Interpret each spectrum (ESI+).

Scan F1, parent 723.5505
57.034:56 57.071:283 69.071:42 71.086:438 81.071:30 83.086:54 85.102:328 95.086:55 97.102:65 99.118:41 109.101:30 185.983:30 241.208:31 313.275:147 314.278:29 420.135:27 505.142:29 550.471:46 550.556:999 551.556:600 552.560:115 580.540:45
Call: Small ions: 97.102 C7H13+, 95.086 C7H11+, 85.102 C6H13+, 83.086 C6H11+, 71.086 C5H11+, 57.071 C4H9+. Candidate ion formulas, none certain: C41H75N2O8+ 0.43. RT 21.0 min.

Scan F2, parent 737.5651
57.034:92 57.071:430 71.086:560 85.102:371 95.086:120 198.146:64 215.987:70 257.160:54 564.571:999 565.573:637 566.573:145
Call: Small ions: 95.086 C7H11+, 85.102 C6H13+, 71.086 C5H11+, 57.071 C4H9+, 57.034 C3H5O+. RT 21.0 min.

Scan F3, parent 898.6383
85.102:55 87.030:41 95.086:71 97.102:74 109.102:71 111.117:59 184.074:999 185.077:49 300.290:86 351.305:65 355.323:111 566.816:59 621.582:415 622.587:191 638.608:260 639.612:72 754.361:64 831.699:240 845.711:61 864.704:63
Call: Ion formula probably C46H93NO13P+. RT 21.1 min.
Peak formulas, by exact mass: 638.608 C40H80NO4+ | 621.582 C40H77O4+ | 355.323 C22H43O3+ | 351.305 C26H39+ | 300.290 C18H38NO2+ | 184.074 C5H15NO4P+ | 111.117 C8H15+ | 109.102 C8H13+ | 97.102 C7H13+ | 95.086 C7H11+ | 85.102 C6H13+

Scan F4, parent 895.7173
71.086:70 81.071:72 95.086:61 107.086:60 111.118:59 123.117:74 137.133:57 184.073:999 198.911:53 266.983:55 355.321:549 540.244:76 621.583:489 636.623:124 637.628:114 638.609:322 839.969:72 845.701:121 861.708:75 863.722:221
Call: Small ions: 137.133 C10H17+, 123.117 C9H15+, 111.118 C8H15+, 107.086 C8H11+, 95.086 C7H11+, 81.071 C6H9+, 71.086 C5H11+. RT 21.1 min.

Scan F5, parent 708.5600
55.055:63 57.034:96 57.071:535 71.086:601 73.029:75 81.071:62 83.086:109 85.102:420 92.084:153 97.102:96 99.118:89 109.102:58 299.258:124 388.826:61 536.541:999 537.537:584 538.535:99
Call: Ion formula probably C42H78NO5S+. RT 21.1 min.
Peak formulas, by exact mass: 538.535 C38H68N+ | 536.541 C35H70NO2+ | 299.258 C18H35O3+ | 109.102 C8H13+ | 99.118 C7H15+ | 97.102 C7H13+ | 85.102 C6H13+ | 83.086 C6H11+ | 81.071 C6H9+ | 73.029 C3H5O2+ | 71.086 C5H11+ | 57.071 C4H9+ | 57.034 C3H5O+ | 55.055 C4H7+

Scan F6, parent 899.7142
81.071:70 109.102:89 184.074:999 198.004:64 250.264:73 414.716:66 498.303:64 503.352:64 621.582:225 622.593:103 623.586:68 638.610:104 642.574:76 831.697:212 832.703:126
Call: Small ions: 109.102 C8H13+, 81.071 C6H9+. RT 21.2 min.

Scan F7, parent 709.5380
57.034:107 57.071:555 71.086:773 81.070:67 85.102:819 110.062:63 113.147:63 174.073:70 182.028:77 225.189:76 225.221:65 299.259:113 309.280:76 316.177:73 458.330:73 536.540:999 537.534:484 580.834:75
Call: Ion formula probably C38H78O9P+. RT 21.2 min.
Peak formulas, by exact mass: 309.280 C20H37O2+ | 299.259 C18H35O3+ | 225.221 C15H29O+ | 85.102 C6H13+ | 81.070 C6H9+ | 71.086 C5H11+ | 57.071 C4H9+ | 57.034 C3H5O+

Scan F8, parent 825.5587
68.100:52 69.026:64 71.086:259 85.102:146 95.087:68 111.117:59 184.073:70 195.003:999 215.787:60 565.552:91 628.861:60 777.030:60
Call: Ion formula probably C44H83NaO10P+. RT 21.2 min.
Peak formulas, by exact mass: 195.003 C3H9NaO6P+ | 111.117 C8H15+ | 95.087 C7H11+ | 85.102 C6H13+ | 71.086 C5H11+

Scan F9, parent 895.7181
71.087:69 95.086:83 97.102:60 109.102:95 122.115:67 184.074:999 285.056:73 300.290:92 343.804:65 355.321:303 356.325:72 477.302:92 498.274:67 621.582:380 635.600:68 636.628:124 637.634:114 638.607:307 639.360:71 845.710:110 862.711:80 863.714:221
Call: Small ions: 109.102 C8H13+, 97.102 C7H13+, 95.086 C7H11+. RT 21.3 min.

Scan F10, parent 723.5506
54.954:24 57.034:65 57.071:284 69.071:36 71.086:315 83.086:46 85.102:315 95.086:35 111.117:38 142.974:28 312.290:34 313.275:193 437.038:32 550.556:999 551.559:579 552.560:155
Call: Candidate ion formulas, none certain: C41H75N2O8+ 0.64. If C41H75N2O8+: fragment formulas: 551.559 C40H71+, 550.556 C36H72NO2+, 313.275 C19H37O3+, 85.102 C6H13+, 83.086 C6H11+, 71.086 C5H11+, 57.071 C4H9+, 57.034 C3H5O+. RT 21.3 min.

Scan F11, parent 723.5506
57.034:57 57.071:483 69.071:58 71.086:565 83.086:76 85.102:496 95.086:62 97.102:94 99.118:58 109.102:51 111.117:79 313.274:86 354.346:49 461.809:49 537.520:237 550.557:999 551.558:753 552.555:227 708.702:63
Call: Candidate ion formulas, none certain: C41H75N2O8+ 0.53. If C41H75N2O8+: peaks explained: 552.555 C39H70N+, 551.558 C40H71+, 550.557 C36H72NO2+, 313.274 C19H37O3+, 111.117 C8H15+, 109.102 C8H13+, 99.118 C7H15+, 97.102 C7H13+, 95.086 C7H11+, 85.102 C6H13+, 83.086 C6H11+, 71.086 C5H11+, 69.071 C5H9+, 57.071 C4H9+, 57.034 C3H5O+. RT 21.3 min.

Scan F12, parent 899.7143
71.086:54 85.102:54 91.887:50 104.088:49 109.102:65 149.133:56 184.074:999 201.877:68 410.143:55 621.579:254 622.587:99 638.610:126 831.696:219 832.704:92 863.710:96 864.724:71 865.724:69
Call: Small ions: 149.133 C11H17+, 109.102 C8H13+, 85.102 C6H13+, 71.086 C5H11+. RT 21.4 min.

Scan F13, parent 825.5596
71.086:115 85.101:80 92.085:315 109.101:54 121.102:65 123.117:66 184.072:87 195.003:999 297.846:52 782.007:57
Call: Ion formula probably C44H83NaO10P+. RT 21.6 min.
Peak formulas, by exact mass: 195.003 C3H9NaO6P+ | 123.117 C9H15+ | 121.102 C9H13+ | 109.101 C8H13+ | 85.101 C6H13+ | 71.086 C5H11+

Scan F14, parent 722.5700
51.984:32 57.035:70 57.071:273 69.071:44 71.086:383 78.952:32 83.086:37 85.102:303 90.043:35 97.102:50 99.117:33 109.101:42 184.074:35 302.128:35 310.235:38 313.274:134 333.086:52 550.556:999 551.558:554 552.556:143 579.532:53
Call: Small ions: 85.102 C6H13+, 71.086 C5H11+, 57.071 C4H9+. RT 21.7 min.

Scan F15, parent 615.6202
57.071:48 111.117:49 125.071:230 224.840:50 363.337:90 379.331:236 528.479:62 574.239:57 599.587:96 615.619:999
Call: Small ions: 125.071 C6H9N2O+, 111.117 C8H15+, 57.071 C4H9+. RT 21.7 min.

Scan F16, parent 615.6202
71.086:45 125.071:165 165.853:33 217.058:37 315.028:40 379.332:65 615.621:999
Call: Small ions: 125.071 C6H9N2O+, 71.086 C5H11+. RT 21.7 min.

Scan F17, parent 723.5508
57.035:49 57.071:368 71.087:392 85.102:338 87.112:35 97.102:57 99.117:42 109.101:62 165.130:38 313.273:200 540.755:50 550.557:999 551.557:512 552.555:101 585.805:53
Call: Small ions: 109.101 C8H13+, 97.102 C7H13+, 85.102 C6H13+. RT 21.7 min.

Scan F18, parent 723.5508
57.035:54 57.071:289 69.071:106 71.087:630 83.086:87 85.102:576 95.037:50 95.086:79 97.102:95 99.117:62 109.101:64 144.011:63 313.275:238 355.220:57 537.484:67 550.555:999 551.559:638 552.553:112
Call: Small ions: 109.101 C8H13+, 99.117 C7H15+, 97.102 C7H13+, 95.086 C7H11+, 85.102 C6H13+, 83.086 C6H11+, 71.087 C5H11+, 69.071 C5H9+, 57.071 C4H9+. RT 21.7 min.

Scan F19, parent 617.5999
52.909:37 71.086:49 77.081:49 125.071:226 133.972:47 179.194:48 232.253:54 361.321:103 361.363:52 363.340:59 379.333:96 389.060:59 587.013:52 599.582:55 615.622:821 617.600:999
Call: Small ions: 125.071 C6H9N2O+, 71.086 C5H11+. RT 21.8 min.

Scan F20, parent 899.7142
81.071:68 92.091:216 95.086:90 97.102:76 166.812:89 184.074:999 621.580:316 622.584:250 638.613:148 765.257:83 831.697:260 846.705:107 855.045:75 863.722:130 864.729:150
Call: Small ions: 97.102 C7H13+, 95.086 C7H11+, 81.071 C6H9+. RT 21.8 min.

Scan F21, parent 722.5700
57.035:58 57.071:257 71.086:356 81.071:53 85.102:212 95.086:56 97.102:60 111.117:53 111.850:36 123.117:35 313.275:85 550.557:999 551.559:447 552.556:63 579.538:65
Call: Candidate ion formulas, none certain: C39H81NO8P+ 0.77. If right, neutral C39H80NO8P, [M+H]+. If C39H81NO8P+: main product ions: 579.538 C37H71O4+, 550.557 C36H72NO2+, 313.275 C19H37O3+, 111.117 C8H15+, 97.102 C7H13+, 95.086 C7H11+, 85.102 C6H13+, 81.071 C6H9+, 71.086 C5H11+, 57.071 C4H9+, 57.035 C3H5O+. RT 21.9 min.

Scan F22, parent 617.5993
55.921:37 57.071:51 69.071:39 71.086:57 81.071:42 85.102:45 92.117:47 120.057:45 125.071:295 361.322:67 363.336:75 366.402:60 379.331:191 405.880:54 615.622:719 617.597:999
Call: Small ions: 125.071 C6H9N2O+, 85.102 C6H13+, 81.071 C6H9+, 71.086 C5H11+, 57.071 C4H9+. RT 22.0 min.

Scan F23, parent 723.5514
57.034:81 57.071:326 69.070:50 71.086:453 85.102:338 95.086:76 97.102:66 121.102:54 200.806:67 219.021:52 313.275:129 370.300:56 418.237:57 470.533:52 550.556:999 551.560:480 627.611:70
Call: Small ions: 121.102 C9H13+, 97.102 C7H13+, 95.086 C7H11+, 85.102 C6H13+, 71.086 C5H11+, 57.071 C4H9+, 57.034 C3H5O+. RT 22.0 min.

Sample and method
Organism: Theonella swinhoei
Mass spectrometer: Q Exactive
Study design: Extracts of Theonella swinhoei (white chemotype) sponges from Israel and Japan were analysed by LC-MS to study production of theonellamide peptides. Runs cover whole sponge, separated cell fractions and different extraction or acquisition settings.
Preparation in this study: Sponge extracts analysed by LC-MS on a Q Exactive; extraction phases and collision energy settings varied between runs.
Sample: extract: 2-phase extraction
Dataset: Theonella swinhoei (white chemotype)
